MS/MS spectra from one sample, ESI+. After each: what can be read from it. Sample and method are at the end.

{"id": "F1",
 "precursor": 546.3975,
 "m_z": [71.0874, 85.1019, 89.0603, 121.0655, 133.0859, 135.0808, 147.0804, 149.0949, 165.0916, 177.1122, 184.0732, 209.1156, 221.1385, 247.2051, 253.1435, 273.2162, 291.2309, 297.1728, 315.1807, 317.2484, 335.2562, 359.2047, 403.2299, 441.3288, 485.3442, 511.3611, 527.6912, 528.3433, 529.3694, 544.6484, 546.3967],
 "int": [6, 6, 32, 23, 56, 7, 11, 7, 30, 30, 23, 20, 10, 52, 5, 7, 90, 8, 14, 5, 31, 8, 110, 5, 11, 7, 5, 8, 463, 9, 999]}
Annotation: Ion C29H56NO8+, likely [M+NH4]+ of C29H52O8; structure open. tR 1.6 min.

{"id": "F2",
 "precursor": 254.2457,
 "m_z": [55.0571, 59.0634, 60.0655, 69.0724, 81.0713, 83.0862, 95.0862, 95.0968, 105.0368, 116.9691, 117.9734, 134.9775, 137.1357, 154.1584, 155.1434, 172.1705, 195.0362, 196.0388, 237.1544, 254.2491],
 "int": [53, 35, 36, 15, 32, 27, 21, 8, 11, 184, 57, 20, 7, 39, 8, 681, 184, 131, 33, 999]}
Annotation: Ion C16H32NO+, likely [M+H]+ of C16H31NO; structure open. Estimated probability 0.88. tR 1.5 min.
Chance of each structure for C16H31NO [M+H]+: N-cyclohexyldecanamide, CCCCCCCCCC(=O)NC1CCCCC1, p=48% | other, p=52%
Peaks: 154.1584 = C10H20N+ (loss of C6H12O) | 172.1705 = C10H22NO+ (loss of C6H10) | 254.2491 = precursor

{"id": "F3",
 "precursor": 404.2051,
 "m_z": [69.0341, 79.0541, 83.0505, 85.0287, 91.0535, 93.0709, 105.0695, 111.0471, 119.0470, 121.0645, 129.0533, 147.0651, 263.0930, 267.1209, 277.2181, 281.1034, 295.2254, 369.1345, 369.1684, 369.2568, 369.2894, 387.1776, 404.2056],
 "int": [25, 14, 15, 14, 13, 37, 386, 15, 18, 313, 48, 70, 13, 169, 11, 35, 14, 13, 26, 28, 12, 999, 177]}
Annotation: Ion C22H30NO6+, likely [M+NH4]+ of C22H26O6; structure open. tR 0.6 min.

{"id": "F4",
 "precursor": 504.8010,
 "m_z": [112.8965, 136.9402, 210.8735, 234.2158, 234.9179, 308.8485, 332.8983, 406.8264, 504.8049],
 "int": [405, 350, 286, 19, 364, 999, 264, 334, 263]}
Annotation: Likely inorganic or metal-containing ion. Estimated probability 0.80. tR 0.5 min.

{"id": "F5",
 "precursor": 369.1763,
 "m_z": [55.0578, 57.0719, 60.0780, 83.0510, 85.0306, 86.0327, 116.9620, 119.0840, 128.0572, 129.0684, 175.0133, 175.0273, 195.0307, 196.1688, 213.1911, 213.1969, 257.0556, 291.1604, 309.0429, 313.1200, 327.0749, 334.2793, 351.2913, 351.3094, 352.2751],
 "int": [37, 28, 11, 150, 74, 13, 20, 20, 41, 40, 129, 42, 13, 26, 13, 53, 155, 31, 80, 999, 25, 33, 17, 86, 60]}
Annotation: Ion formula probably C21H25N2O4+. This scan alone may not settle the call. Estimated probability 0.65. tR 0.9 min.
Peaks: 257.0556 = C13H9N2O4+ (loss of C8H16) | 313.1200 = C17H17N2O4+ (loss of C4H8)

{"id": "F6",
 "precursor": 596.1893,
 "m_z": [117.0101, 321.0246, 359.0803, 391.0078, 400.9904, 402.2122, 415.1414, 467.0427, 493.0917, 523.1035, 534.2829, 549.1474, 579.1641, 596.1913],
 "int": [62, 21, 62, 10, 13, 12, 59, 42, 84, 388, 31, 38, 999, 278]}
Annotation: Precursor loses NH3 to 579.1641. tR 1.6 min.

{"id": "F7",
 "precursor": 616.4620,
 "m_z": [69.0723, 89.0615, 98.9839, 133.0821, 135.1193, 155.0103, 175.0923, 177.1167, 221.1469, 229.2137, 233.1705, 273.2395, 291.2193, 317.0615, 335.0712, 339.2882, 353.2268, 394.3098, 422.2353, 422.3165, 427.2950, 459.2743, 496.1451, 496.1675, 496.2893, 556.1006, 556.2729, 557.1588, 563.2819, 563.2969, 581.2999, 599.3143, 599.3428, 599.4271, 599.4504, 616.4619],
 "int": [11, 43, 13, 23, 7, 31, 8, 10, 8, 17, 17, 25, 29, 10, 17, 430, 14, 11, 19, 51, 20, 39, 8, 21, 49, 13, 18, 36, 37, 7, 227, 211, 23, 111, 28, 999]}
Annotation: Ion formula probably C30H66NO11+. This spectrum alone may not be enough to confirm it. tR 1.2 min.

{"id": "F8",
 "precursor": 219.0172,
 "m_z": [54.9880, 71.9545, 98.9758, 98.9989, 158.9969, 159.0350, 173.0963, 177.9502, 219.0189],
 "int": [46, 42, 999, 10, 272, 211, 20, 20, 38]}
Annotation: Likely metal adduct ion. Estimated probability 0.66. tR 1.6 min.

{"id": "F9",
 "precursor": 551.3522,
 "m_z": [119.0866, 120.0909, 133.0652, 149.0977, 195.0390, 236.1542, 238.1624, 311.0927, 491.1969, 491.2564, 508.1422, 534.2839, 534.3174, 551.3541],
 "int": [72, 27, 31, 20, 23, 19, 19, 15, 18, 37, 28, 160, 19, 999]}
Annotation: Ion formula probably C29H52NaO8+. Another ion of the same compound would help confirm this. tR 1.6 min.

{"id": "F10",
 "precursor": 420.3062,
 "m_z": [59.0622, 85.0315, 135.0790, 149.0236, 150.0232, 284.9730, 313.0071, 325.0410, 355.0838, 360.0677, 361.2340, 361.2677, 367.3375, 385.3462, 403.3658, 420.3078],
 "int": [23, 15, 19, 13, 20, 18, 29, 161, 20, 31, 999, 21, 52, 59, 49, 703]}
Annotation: Ion C23H43NNaO4+, likely [M+Na]+ of C23H43NO4; structure open. Likely class: Fatty Acyls. Estimated probability 0.87. tR 1.2 min.
Peaks: 361.2340 = C20H34NaO4+ (loss of C3H9N) | 420.3078 = precursor

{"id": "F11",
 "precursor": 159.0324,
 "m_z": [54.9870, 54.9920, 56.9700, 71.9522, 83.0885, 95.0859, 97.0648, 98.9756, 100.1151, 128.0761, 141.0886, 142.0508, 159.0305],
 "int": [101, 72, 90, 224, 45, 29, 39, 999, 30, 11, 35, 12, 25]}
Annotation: Likely inorganic or metal-containing ion. Estimated probability 0.80. tR 1.1 min.

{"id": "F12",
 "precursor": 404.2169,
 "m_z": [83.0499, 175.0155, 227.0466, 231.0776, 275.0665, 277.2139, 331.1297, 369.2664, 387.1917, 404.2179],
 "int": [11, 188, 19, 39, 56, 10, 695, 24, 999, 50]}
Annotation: Likely metal adduct ion. Estimated probability 0.57. tR 0.8 min.

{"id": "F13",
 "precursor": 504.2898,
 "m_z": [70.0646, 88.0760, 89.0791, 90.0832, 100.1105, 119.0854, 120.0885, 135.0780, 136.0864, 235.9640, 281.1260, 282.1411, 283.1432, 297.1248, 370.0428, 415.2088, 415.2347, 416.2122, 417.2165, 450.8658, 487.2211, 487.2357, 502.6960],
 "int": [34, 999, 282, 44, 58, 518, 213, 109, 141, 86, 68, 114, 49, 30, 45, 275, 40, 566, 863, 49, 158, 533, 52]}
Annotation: Low-mass fragments fit 119.0854 C9H11+, 88.0760 C4H10NO+. tR 0.8 min.

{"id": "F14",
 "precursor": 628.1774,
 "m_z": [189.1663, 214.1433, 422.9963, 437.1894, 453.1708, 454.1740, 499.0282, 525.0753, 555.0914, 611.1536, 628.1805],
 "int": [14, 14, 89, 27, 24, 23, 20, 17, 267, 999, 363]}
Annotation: Candidate ion formulas, none certain: C34H30NO11+, score 0.59; C29H30N3O13+, score 0.11. The first would be C34H26O11 as [M+NH4]+. Under C34H30NO11+: fragment formulas: 611.1536 C34H27O11+, 555.0914 C30H19O11+. Precursor loses NH3 to 611.1536. tR 0.7 min.

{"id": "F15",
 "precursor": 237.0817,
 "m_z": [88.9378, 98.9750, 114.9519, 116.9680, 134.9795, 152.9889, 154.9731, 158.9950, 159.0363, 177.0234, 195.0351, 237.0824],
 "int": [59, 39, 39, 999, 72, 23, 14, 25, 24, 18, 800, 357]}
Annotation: Likely calcium adduct ion: CaC8H21O3S+. Estimated probability 0.93. tR 1.7 min.

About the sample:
Sample origin: Mus musculus
Material: sciatic nerve
Treatment: high-fat diet (54% kcal lard)
Strain: BKS (C57BLKS/J)
Genotype: db/+ heterozygote
Time: 36 weeks of age
Method: QTOF positive mode
Study: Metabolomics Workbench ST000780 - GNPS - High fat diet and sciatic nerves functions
